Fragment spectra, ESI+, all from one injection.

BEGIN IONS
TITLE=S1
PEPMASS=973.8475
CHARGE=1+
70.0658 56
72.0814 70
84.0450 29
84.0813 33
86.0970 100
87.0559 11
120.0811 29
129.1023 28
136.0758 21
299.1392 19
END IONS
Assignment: By mass alone: 136.0758 C8H10NO+, 129.1023 C6H13N2O+, 120.0811 C8H10N+, 87.0559 C3H7N2O+, 86.0970 C5H12N+, 84.0813 C5H10N+, 84.0450 C4H6NO+, 72.0814 C4H10N+, 70.0658 C4H8N+. Possible markers: 136.0758 (tyrosine immonium), 120.0811 (phenylalanine immonium), 86.0970 (leucine or isoleucine immonium). No confident formula. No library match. Eluted at 627 s.

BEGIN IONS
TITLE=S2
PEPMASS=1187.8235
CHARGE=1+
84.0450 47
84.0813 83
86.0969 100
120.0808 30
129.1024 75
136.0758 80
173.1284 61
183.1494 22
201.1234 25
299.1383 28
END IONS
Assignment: By mass alone: 136.0758 C8H10NO+, 129.1024 C6H13N2O+, 120.0808 C8H10N+, 86.0969 C5H12N+, 84.0813 C5H10N+, 84.0450 C4H6NO+. Possible markers: 136.0758 (tyrosine immonium), 120.0808 (phenylalanine immonium), 86.0969 (leucine or isoleucine immonium). No confident formula. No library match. Eluted at 627 s.

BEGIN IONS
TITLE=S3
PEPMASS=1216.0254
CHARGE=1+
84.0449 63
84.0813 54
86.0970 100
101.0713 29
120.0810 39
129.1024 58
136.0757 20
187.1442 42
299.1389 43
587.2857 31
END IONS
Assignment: By mass alone: 136.0757 C8H10NO+, 129.1024 C6H13N2O+, 120.0810 C8H10N+, 101.0713 C4H9N2O+, 86.0970 C5H12N+, 84.0813 C5H10N+, 84.0449 C4H6NO+. Possible markers: 136.0757 (tyrosine immonium), 120.0810 (phenylalanine immonium), 86.0970 (leucine or isoleucine immonium). No confident formula. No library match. Eluted at 628 s.

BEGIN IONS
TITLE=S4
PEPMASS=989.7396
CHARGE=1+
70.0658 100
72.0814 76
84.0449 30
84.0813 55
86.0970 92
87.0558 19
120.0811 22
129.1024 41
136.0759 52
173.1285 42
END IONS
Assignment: By mass alone: 173.1285 C8H17N2O2+, 136.0759 C8H10NO+, 129.1024 C6H13N2O+, 120.0811 C8H10N+, 87.0558 C3H7N2O+, 86.0970 C5H12N+, 84.0813 C5H10N+, 84.0449 C4H6NO+, 72.0814 C4H10N+, 70.0658 C4H8N+. Possible markers: 136.0759 (tyrosine immonium), 120.0811 (phenylalanine immonium), 86.0970 (leucine or isoleucine immonium). No confident formula. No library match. Eluted at 630 s.

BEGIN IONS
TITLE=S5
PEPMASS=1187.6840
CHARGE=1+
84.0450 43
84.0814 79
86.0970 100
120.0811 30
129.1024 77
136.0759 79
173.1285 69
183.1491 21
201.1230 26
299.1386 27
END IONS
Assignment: By mass alone: 173.1285 C8H17N2O2+, 136.0759 C8H10NO+, 129.1024 C6H13N2O+, 120.0811 C8H10N+, 86.0970 C5H12N+, 84.0814 C5H10N+, 84.0450 C4H6NO+. Possible markers: 136.0759 (tyrosine immonium), 120.0811 (phenylalanine immonium), 86.0970 (leucine or isoleucine immonium). No confident formula. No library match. Eluted at 630 s.

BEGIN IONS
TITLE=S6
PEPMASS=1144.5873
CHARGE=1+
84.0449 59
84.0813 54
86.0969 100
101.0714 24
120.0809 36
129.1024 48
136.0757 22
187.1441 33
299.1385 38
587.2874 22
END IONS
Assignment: By mass alone: 136.0757 C8H10NO+, 129.1024 C6H13N2O+, 120.0809 C8H10N+, 101.0714 C4H9N2O+, 86.0969 C5H12N+, 84.0813 C5H10N+, 84.0449 C4H6NO+. Possible markers: 136.0757 (tyrosine immonium), 120.0809 (phenylalanine immonium), 86.0969 (leucine or isoleucine immonium). No confident formula. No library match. Eluted at 632 s.

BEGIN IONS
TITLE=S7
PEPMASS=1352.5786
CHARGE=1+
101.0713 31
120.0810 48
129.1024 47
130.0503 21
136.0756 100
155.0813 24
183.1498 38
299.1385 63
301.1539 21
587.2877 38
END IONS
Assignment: By mass alone: 130.0503 C5H8NO3+, 129.1024 C6H13N2O+, 120.0810 C8H10N+, 101.0713 C4H9N2O+. Possible markers: 120.0810 (phenylalanine immonium). No confident formula. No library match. Eluted at 632 s.

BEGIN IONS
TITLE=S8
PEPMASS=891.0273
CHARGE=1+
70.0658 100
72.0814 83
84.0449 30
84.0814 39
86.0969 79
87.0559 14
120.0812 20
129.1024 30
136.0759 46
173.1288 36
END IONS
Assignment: By mass alone: 173.1288 C8H17N2O2+, 136.0759 C8H10NO+, 129.1024 C6H13N2O+, 120.0812 C8H10N+, 87.0559 C3H7N2O+, 86.0969 C5H12N+, 84.0814 C5H10N+, 84.0449 C4H6NO+, 72.0814 C4H10N+, 70.0658 C4H8N+. Possible markers: 136.0759 (tyrosine immonium), 120.0812 (phenylalanine immonium), 86.0969 (leucine or isoleucine immonium). No confident formula. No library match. Eluted at 634 s.

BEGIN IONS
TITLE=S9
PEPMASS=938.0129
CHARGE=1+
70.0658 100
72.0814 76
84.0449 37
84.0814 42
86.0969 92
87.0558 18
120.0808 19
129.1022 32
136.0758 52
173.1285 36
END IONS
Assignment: By mass alone: 173.1285 C8H17N2O2+, 136.0758 C8H10NO+, 129.1022 C6H13N2O+, 120.0808 C8H10N+, 87.0558 C3H7N2O+, 86.0969 C5H12N+, 84.0814 C5H10N+, 84.0449 C4H6NO+, 72.0814 C4H10N+, 70.0658 C4H8N+. Possible markers: 136.0758 (tyrosine immonium), 120.0808 (phenylalanine immonium), 86.0969 (leucine or isoleucine immonium). No confident formula. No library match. Eluted at 639 s.

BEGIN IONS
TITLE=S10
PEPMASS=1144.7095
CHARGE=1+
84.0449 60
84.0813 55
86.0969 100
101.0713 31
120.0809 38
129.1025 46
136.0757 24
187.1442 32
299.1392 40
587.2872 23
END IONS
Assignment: By mass alone: 136.0757 C8H10NO+, 129.1025 C6H13N2O+, 120.0809 C8H10N+, 101.0713 C4H9N2O+, 86.0969 C5H12N+, 84.0813 C5H10N+, 84.0449 C4H6NO+. Possible markers: 136.0757 (tyrosine immonium), 120.0809 (phenylalanine immonium), 86.0969 (leucine or isoleucine immonium). No confident formula. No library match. Eluted at 642 s.

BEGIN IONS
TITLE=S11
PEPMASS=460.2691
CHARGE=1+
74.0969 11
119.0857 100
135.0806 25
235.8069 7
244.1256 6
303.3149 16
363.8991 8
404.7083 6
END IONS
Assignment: Tentative formulas, best first: C26H38NO6+ (64% of fragment height). Assuming C26H38NO6+: peaks explained: 135.0806 C9H11O+, 119.0857 C9H11+, 74.0969 C4H12N+. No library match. Eluted at 658 s.

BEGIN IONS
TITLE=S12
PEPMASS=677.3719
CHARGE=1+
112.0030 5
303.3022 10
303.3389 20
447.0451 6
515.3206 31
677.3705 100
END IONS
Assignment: Tentative composition C31H58NaO14+. Eluted at 669 s.
Peak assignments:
515.3206 C25H48NaO9+ loss of C6H10O5
677.3705 C31H58NaO14+ (precursor)

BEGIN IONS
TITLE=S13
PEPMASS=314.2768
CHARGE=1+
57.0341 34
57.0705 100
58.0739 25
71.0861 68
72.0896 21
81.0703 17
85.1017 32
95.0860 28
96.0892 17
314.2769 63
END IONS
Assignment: Tentatively the lipid MG 16:0 (C19H38O4, [M+H-H2O]+). The selected precursor is its M+1 isotope peak. Estimated probability 0.69. Eluted at 684 s.

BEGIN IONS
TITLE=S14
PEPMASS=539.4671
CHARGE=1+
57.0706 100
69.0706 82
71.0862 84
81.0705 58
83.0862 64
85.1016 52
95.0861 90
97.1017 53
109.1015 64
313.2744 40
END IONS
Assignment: Likely formula C33H62O5 ([M+H]+, ion C33H63O5+). Likely class: Glycerolipids. Estimated probability 0.92. Eluted at 741 s.
Peak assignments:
57.0706 C4H9+
69.0706 C5H9+
71.0862 C5H11+
81.0705 C6H9+
83.0862 C6H11+
85.1016 C6H13+
95.0861 C7H11+
97.1017 C7H13+
109.1015 C8H13+
313.2744 C19H37O3+

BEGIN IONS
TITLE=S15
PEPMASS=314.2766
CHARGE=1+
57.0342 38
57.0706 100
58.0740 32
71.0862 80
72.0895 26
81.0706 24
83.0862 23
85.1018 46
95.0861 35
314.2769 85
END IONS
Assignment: By mass alone: 95.0861 C7H11+, 85.1018 C6H13+, 83.0862 C6H11+, 81.0706 C6H9+, 71.0862 C5H11+. No confident formula. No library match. Eluted at 749 s.

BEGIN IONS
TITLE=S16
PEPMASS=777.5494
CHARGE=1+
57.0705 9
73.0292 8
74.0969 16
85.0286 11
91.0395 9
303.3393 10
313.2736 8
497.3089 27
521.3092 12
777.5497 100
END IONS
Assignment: By mass alone: 91.0395 C3H7O3+, 85.0286 C4H5O2+, 74.0969 C4H12N+, 57.0705 C4H9+. No confident formula. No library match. Eluted at 770 s.

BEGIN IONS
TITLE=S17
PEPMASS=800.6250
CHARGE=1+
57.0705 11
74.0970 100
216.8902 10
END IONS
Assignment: By mass alone: 74.0970 C4H12N+, 57.0705 C4H9+. No confident formula. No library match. Eluted at 772 s.

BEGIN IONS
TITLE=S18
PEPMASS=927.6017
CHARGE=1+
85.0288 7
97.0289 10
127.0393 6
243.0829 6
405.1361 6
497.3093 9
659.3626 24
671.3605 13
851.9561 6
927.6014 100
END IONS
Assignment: By mass alone: 127.0393 C6H7O3+, 97.0289 C5H5O2+, 85.0288 C4H5O2+. No confident formula. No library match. Eluted at 781 s.

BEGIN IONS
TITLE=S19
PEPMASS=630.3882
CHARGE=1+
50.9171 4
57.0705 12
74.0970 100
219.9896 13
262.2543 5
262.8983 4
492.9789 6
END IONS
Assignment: By mass alone: 74.0970 C4H12N+, 57.0705 C4H9+. No confident formula. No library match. Eluted at 839 s.

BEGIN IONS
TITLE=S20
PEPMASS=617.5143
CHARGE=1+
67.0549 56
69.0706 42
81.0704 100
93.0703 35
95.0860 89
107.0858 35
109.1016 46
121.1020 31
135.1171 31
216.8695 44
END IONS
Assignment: Tentative composition C39H69O5+. Eluted at 840 s.
Peak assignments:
67.0549 C5H7+
69.0706 C5H9+
81.0704 C6H9+
93.0703 C7H9+
95.0860 C7H11+
107.0858 C8H11+
109.1016 C8H13+
121.1020 C9H13+
135.1171 C10H15+

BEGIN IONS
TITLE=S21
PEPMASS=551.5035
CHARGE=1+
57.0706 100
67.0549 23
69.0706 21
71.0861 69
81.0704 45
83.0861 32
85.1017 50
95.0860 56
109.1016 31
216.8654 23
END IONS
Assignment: Tentative composition C35H67O4+. Eluted at 842 s.
Peak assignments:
57.0706 C4H9+
67.0549 C5H7+
69.0706 C5H9+
71.0861 C5H11+
81.0704 C6H9+
83.0861 C6H11+
85.1017 C6H13+
95.0860 C7H11+
109.1016 C8H13+

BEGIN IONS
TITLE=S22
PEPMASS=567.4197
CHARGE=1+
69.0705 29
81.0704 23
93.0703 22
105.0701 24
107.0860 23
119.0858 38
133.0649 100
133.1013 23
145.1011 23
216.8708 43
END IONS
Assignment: Tentatively 4'-hydroxyechinenone, CC(C=CC=C(C)C=CC1=C(C)C(=O)CCC1(C)C)=CC=CC=C(C)C=CC=C(C)C=CC1=C(C)C(O)CCC1(C)C or a related isomer (C40H54O2, [M+H]+). Likely class: Prenol lipids. Estimated probability 0.50. Eluted at 846 s.
Possible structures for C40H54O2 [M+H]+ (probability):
17% 3'-Hydroxyechinenone, CC(C=CC=C(C)C=CC1=C(C)CC(O)CC1(C)C)=CC=CC=C(C)C=CC=C(C)C=CC1=C(C)C(=O)CCC1(C)C
10% 4'-hydroxyechinenone, CC(C=CC=C(C)C=CC1=C(C)C(=O)CCC1(C)C)=CC=CC=C(C)C=CC=C(C)C=CC1=C(C)C(O)CCC1(C)C
4% CC(C=CC=C(C)C=CC1=C(C)C(=O)CCC1(C)C)=CC=CC=C(C)C=CC=C(C)C=CC1=C(C)CCC(O)C1(C)C
69% not listed
Peak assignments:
69.0705 C5H9+
81.0704 C6H9+
93.0703 C7H9+
105.0701 C8H9+
107.0860 C8H11+
119.0858 C9H11+
133.0649 C9H9O+
133.1013 C10H13+
145.1011 C11H13+

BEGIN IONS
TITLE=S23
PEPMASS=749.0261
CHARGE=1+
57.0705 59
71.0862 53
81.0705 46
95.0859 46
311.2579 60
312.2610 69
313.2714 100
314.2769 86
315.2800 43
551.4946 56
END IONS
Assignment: By mass alone: 95.0859 C7H11+, 81.0705 C6H9+, 71.0862 C5H11+. No confident formula. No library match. Eluted at 876 s.

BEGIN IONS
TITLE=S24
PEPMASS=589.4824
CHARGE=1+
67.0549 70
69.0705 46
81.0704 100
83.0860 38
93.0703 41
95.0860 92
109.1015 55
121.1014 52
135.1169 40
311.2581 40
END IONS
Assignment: Tentative composition C35H66NaO5+. Eluted at 885 s.
Peak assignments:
67.0549 C5H7+
69.0705 C5H9+
81.0704 C6H9+
83.0860 C6H11+
93.0703 C7H9+
95.0860 C7H11+
109.1015 C8H13+
121.1014 C9H13+
135.1169 C10H15+
311.2581 C19H35O3+

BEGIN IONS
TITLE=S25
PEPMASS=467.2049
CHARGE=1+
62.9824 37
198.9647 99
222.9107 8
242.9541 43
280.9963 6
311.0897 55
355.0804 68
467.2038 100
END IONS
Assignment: Tentative formulas, best first: C20H36O10P+ (74% of fragment height). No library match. Eluted at 908 s.

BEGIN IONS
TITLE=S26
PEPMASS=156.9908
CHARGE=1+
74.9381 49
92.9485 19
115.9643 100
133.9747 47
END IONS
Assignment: Reads as inorganic or metal-containing ion. Estimated probability 0.80. Eluted at 918 s.

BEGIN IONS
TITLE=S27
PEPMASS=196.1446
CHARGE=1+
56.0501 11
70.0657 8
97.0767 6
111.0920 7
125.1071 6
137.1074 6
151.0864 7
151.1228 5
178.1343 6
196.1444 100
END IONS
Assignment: Tentative composition C10H18N3O+. Estimated probability 0.85. Eluted at 981 s.
Possible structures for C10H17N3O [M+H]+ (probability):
13% CC12CN3CN(C1)CC(C)(C3)C2=NO
87% not listed
Peak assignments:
56.0501 C3H6N+ loss of C7H12N2O
70.0657 C4H8N+ loss of C6H10N2O
97.0767 C5H9N2+ loss of C5H9NO
111.0920 C6H11N2+ loss of C4H7NO
125.1071 C7H13N2+ loss of C3H5NO
137.1074 C8H13N2+ loss of C2H5NO
151.0864 C8H11N2O+ loss of C2H7N
151.1228 C9H15N2+ loss of CH3NO
178.1343 C10H16N3+ loss of H2O
196.1444 C10H18N3O+ (precursor)

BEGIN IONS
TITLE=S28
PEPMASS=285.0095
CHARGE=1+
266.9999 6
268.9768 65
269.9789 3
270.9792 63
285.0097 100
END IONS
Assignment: Reads as inorganic or metal-containing ion. Estimated probability 0.80. Eluted at 1060 s.

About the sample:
Species: Nostoc sp. PCC 7120
Instrument: Q Exactive HF
Preparation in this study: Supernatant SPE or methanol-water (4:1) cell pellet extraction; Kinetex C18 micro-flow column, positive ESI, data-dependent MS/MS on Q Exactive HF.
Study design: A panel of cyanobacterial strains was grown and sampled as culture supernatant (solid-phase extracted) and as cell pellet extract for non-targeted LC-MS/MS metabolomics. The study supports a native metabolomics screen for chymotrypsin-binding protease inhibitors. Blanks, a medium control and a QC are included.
Sample metadata: method: C18 reverse phase, positive ESI, Q Exactive HF; material: cell pellet; extract: methanol-water (4:1)
Data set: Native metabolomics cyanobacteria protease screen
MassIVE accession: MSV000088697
